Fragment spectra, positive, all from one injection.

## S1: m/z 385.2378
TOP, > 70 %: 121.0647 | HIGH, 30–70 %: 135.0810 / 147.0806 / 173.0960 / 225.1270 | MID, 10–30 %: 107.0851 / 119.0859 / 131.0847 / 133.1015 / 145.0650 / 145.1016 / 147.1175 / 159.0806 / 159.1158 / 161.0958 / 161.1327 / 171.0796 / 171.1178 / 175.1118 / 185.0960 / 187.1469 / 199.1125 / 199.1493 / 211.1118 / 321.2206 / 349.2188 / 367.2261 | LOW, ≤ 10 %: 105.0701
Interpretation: Likely formula C24H32O4 ([M+H]+, ion C24H33O4+). Class: Steroids and steroid derivatives. RT 336 s.
Structure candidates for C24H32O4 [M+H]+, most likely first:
12% CC(C=CC(=O)O)C1CCC2C3CCC4=CC(=O)C=CC4(C)C3CC(O)C12C
4% CC12C=CC(=O)C=C1CCC1C2CCC2(C)C1C1CCC1C2(O)CCC(=O)O
84% none of these
Peak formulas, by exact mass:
367.2261 = C24H31O3+ (H2O lost)
321.2206 = C23H29O+ (CH2O2 + H2O lost)
225.1270 = C16H17O+
211.1118 = C15H15O+
199.1125 = C14H15O+
185.0960 = C13H13O+
175.1118 = C12H15O+
173.0960 = C12H13O+
171.1178 = C13H15+
171.0796 = C12H11O+
161.1327 = C12H17+
161.0958 = C11H13O+
159.1158 = C12H15+
159.0806 = C11H11O+
147.1175 = C11H15+
147.0806 = C10H11O+
145.1016 = C11H13+
145.0650 = C10H9O+
135.0810 = C9H11O+
133.1015 = C10H13+
131.0847 = C10H11+
121.0647 = C8H9O+
119.0859 = C9H11+
107.0851 = C8H11+
105.0701 = C8H9+

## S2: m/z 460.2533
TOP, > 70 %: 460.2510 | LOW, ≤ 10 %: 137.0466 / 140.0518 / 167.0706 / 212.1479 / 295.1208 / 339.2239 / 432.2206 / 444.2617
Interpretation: Best ion formula, uncertain: C26H38NO4S+. May be an in-source fragment. RT 255 s.
Peak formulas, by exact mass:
460.2510 = precursor
432.2206 = C24H34NO4S+ (C2H4 lost)
167.0706 = C9H11O3+
140.0518 = C7H10NS+
137.0466 = C7H7NO2+•

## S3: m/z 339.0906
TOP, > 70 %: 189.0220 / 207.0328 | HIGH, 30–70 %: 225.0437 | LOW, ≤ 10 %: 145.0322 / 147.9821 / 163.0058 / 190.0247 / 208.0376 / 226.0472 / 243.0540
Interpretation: Likely siloxane background ion. RT 271 s.

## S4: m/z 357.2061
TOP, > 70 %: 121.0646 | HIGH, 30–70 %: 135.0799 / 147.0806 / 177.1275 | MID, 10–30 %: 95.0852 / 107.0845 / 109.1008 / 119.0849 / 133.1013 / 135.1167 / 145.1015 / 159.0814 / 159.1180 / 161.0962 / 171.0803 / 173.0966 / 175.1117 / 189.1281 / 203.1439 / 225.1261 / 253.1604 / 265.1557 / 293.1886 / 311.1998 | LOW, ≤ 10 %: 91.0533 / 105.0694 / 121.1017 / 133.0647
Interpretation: Likely formula C22H28O4 ([M+H]+, ion C22H29O4+). RT 308 s.
Structure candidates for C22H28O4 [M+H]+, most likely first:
6% CC1CC2C3CCC4=CC(=O)C=CC4(C)C3C(O)CC2(C)C1C(=O)C=O
4% CC1CC2C3CCC4=CC(=O)C=CC4(C)C3CCC2(C)C1C(=O)C(=O)O
90% none of these
Peak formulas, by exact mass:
311.1998 = C21H27O2+ (CH2O2 lost)
203.1439 = C14H19O+
189.1281 = C13H17O+
177.1275 = C12H17O+
175.1117 = C12H15O+
173.0966 = C12H13O+
171.0803 = C12H11O+
161.0962 = C11H13O+
159.0814 = C11H11O+
147.0806 = C10H11O+
145.1015 = C11H13+
135.1167 = C10H15+
135.0799 = C9H11O+
133.1013 = C10H13+
133.0647 = C9H9O+
121.1017 = C9H13+
121.0646 = C8H9O+
119.0849 = C9H11+
109.1008 = C8H13+
105.0694 = C8H9+
95.0852 = C7H11+
91.0533 = C7H7+

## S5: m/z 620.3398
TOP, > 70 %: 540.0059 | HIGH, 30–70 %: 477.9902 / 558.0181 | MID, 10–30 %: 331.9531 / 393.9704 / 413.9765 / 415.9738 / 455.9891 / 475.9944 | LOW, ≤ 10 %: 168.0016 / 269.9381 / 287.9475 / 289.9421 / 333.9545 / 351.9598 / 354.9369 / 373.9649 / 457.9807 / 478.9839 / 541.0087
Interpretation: Best ion formula, uncertain: C29H46N7O8+. This ion alone may not settle the call. Some main peaks are unassigned, so the spectrum may be mixed. RT 234 s.

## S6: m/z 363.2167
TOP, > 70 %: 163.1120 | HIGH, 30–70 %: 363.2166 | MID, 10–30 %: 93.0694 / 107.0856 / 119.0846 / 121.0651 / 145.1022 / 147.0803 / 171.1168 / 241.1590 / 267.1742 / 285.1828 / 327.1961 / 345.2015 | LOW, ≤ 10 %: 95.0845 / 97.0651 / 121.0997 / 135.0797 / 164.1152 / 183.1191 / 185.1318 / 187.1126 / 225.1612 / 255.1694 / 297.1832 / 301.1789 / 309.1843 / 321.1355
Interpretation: Likely formula C21H30O5 ([M+H]+, ion C21H31O5+). Class: Steroids and steroid derivatives. RT 268 s.
Structure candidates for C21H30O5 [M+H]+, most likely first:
16% CC12CCC(=O)C=C1CCC1C2C(=O)CC2(C)C1CCC2(O)C(O)CO
3% CC(=O)C1C(O)C(O)C2C3CCC4=CC(=O)CCC4(C)C3C(O)CC12C
3% CC12CCC(=O)C=C1CCC1C2C(=O)CC2(C)C(C(O)CO)CCC12O
78% none of these
Peak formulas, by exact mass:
363.2166 = precursor
327.1961 = C21H27O3+ (2 H2O lost)
309.1843 = C21H25O2+ (3 H2O lost)
301.1789 = C19H25O3+ (C2H6O2 lost)
267.1742 = C19H23O+ (C2H8O4 lost)
241.1590 = C17H21O+
187.1126 = C13H15O+
185.1318 = C14H17+
171.1168 = C13H15+
163.1120 = C11H15O+
147.0803 = C10H11O+
135.0797 = C9H11O+
121.0651 = C8H9O+
119.0846 = C9H11+
107.0856 = C8H11+
97.0651 = C6H9O+
93.0694 = C7H9+

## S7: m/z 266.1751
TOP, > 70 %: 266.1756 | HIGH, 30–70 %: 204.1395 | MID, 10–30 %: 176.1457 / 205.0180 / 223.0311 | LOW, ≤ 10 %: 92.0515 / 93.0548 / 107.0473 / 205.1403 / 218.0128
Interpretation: Best ion formula, uncertain: C15H24NO3+. RT 214 s.

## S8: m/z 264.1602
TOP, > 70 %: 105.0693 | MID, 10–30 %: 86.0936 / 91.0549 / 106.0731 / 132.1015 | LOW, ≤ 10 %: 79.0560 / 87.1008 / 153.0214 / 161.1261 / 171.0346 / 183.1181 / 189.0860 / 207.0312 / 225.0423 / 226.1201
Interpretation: By mass alone: 132.1015 C6H14NO2+, 105.0693 C8H9+. Ranked ion formulas (unconfirmed): C15H22NO3+ (27% of fragment height). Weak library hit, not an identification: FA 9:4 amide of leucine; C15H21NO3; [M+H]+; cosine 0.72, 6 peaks. RT 312 s.

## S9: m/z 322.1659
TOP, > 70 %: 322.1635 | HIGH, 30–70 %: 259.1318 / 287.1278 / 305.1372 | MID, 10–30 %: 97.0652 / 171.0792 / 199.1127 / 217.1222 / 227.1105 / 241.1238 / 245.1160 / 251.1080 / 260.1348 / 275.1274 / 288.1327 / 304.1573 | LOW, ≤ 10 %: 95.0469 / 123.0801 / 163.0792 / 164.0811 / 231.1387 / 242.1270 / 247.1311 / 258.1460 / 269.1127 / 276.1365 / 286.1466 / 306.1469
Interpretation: Best ion formula, uncertain: C17H24NO5+. RT 198 s.

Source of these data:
Source: Acinonyx jubatus
Instrument: maXis
Treatment: diet change to new meat diet
Health: healthy
Method: C18 positive ESI maXis
Time: DAY 4
Material: feces
Dataset: SEED - Cheetah diet / liver necrosis study -- data with LC RT shift
